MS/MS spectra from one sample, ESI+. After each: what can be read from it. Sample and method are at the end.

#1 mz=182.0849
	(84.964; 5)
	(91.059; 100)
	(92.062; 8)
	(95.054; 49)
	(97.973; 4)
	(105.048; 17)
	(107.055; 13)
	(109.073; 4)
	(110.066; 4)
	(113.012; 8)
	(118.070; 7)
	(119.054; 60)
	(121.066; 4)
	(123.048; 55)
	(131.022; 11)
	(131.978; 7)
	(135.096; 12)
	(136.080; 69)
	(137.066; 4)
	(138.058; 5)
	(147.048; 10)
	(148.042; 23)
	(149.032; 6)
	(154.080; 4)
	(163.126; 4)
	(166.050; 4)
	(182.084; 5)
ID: Losses from the precursor: CH2O2 to 136.080. Candidate ion formulas, none certain: C6H16NO3S+ (score 0.63, explains 46%). If right, neutral C6H15NO3S, [M+H]+. Assuming C6H16NO3S+: fragment formulas: 147.048 C6H11O2S+, 136.080 C5H14NOS+, 123.048 C4H11O2S+, 119.054 C5H11OS+, 118.070 C5H12NS+, 91.059 C4H11S+. RT = 29 s

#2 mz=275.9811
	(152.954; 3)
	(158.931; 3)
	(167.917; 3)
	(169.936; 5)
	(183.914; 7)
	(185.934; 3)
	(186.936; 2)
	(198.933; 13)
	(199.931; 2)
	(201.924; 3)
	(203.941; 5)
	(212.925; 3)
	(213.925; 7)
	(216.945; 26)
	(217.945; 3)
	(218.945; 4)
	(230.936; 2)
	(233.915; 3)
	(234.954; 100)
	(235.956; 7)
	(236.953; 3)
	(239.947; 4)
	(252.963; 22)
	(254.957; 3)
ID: Likely inorganic or metal-containing ion. RT = 12 s

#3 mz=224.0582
	(106.069; 4) <C4H12NS+>
	(107.053; 4)
	(116.053; 15) <C5H10NS+>
	(117.057; 2)
	(120.085; 3)
	(134.063; 24) <C5H12NOS+ (C2H2O4 lost)>
	(136.046; 2)
	(144.049; 22) <C6H10NOS+ (CH4O4 lost)>
	(162.059; 100) <C6H12NO2S+ (CH2O3 lost)>
	(163.063; 5)
	(164.037; 9)
ID: Best ion formula, uncertain: C7H14NO5S+. Another ion of the same compound would help confirm this. RT = 50 s

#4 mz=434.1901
	(72.088; 5)
	(112.045; 5)
	(112.116; 5)
	(127.091; 17)
	(129.142; 5)
	(130.089; 3)
	(151.092; 5) <C5H15N2OS+>
	(159.062; 9)
	(169.102; 45) <C13H13+>
	(170.103; 4)
	(183.117; 5) <C14H15+>
	(201.072; 34)
	(202.077; 5)
	(215.089; 3) <C14H15S+>
	(218.099; 4)
	(235.058; 3)
	(239.026; 4)
	(239.189; 4) <C12H23N4O+>
	(240.174; 8)
	(257.199; 10) <C12H25N4O2+>
	(266.105; 5) <C14H20NS2+>
	(272.145; 6) <C12H22N3O2S+>
	(289.172; 7) <C12H25N4O2S+>
	(291.182; 3)
	(304.117; 6) <C12H22N3O2S2+>
	(306.131; 8) <C12H24N3O2S2+>
	(323.160; 18) <C12H27N4O2S2+>
	(324.158; 4) <C16H26N3S2+>
	(347.159; 5) <C14H27N4O2S2+ (C3H5NO2 lost)>
	(374.171; 11) <C15H28N5O2S2+ (C2H4O2 lost)>
	(375.160; 3)
	(392.179; 19) <C15H30N5O3S2+ (C2H2O lost)>
	(393.180; 3)
	(416.181; 9) <C17H30N5O3S2+ (H2O lost)>
	(417.162; 5)
	(434.191; 100) <C17H32N5O4S2+ (precursor)>
ID: C17H32N5O4S2+; most likely C17H31N5O4S2 as [M+H]+. No structure assigned. A better scan would help confirm this. RT = 57 s

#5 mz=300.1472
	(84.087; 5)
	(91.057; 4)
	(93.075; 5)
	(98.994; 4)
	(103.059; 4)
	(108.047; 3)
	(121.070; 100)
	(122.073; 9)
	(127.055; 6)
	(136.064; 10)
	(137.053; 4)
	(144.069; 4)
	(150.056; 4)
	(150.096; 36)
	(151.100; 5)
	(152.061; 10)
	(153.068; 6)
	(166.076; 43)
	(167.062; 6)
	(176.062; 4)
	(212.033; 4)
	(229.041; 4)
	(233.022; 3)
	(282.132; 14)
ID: Best ion formula, uncertain: C14H22NO6+. A better scan would help confirm this. RT = 43 s

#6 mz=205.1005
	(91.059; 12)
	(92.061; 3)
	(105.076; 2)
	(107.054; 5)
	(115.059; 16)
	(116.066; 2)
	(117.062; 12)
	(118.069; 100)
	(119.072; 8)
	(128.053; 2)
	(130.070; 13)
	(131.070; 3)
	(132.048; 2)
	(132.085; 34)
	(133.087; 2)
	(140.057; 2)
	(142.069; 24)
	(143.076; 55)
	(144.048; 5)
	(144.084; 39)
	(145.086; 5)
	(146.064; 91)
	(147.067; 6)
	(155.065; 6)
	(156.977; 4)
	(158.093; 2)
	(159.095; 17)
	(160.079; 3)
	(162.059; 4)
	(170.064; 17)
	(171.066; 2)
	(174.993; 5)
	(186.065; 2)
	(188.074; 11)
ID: C11H13N2O2+; most likely C11H12N2O2 as [M+H]+. No structure assigned. Much of the strong signal is not assigned to this ion. RT = 99 s

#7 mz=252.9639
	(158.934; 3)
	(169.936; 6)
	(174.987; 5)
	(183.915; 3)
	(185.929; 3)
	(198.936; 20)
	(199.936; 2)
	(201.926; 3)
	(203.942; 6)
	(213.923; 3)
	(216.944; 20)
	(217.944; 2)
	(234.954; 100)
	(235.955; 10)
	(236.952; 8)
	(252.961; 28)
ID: Likely inorganic or metal-containing ion. RT = 2 s

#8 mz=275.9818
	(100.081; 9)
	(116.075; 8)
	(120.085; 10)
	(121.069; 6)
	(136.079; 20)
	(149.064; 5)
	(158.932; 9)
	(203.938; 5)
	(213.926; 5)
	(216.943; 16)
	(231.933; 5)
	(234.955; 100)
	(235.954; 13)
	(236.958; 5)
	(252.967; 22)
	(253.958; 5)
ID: Likely inorganic or metal-containing ion. RT = 130 s

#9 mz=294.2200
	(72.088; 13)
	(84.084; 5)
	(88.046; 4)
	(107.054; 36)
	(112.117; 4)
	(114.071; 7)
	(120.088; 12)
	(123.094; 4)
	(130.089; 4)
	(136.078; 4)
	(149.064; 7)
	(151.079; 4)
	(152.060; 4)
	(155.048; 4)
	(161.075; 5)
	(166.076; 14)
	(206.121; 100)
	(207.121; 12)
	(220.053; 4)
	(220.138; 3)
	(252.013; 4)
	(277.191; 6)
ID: Best ion formula, uncertain: C16H28N3O2+. Much of the strong signal is not assigned to this ion. RT = 55 s

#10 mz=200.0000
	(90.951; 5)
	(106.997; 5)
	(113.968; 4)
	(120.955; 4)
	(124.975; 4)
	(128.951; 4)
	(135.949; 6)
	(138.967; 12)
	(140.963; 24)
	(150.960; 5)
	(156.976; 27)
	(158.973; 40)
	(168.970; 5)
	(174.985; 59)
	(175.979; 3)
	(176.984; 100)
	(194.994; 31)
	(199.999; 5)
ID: Likely inorganic or metal-containing ion. RT = 4 s

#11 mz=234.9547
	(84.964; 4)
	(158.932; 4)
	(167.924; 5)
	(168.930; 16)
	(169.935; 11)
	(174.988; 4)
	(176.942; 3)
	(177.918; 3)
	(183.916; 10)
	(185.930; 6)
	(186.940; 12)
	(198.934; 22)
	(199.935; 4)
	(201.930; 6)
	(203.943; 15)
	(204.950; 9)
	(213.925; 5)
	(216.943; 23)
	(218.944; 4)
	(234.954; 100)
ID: Likely inorganic or metal-containing ion. RT = 6 s

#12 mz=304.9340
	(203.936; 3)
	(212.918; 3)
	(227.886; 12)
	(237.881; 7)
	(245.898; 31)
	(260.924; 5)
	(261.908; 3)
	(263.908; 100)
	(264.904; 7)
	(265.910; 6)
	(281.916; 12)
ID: Likely inorganic or metal-containing ion. RT = 7 s

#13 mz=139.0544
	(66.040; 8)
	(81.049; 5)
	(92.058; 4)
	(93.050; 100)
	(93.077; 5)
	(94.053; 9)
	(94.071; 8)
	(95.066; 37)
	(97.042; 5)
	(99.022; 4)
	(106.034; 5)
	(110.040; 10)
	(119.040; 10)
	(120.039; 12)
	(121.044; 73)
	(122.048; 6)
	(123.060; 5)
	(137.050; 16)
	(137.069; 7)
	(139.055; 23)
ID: Losses from the precursor: H2O to 121.044, CO2 to 95.066, CH2O2 to 93.050. RT = 25 s

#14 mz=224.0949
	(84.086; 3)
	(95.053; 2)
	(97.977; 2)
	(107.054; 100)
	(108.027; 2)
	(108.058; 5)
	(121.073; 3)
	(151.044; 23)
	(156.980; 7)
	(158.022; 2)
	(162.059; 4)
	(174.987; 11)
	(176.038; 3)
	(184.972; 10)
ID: Candidate ion formulas, none certain: C8H18NO4S+ (score 0.22, explains 49%). RT = 141 s

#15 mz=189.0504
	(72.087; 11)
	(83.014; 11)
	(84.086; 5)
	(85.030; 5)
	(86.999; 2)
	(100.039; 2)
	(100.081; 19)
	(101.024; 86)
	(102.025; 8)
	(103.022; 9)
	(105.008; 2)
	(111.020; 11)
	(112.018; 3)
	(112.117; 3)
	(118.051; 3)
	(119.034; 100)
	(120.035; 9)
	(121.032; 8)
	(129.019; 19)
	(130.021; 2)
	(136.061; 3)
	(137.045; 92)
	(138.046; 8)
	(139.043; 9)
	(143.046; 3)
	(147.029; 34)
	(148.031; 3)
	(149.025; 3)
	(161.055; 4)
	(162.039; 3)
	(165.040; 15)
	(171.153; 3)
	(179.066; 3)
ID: Candidate ion formulas, none certain: C6H9N2O5+ (score 0.80, explains 58%). If right, neutral C6H8N2O5, [M+H]+. Assuming C6H9N2O5+: fragments: 147.029 C5H7O5+, 129.019 C5H5O4+, 119.034 C4H7O4+, 111.020 C4H3N2O2+, 101.024 C4H5O3+, 85.030 C4H5O2+, 83.014 C4H3O2+. RT = 21 s

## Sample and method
Species: Mus musculus
MS platform: impact
Preparation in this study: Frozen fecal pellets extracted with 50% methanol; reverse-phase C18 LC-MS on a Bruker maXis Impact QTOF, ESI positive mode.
Health: Chagas disease (infected)
Treatment: Trypanosoma cruzi infection (CL+Luc)
Material: feces
Extract: 50% methanol
Time: day 64 post-infection
Latitude and longitude as deposited: 32.84 N, 117.26 W
Method: LC-MS C18 positive ESI, maXis Impact
Infection phase: post
Repository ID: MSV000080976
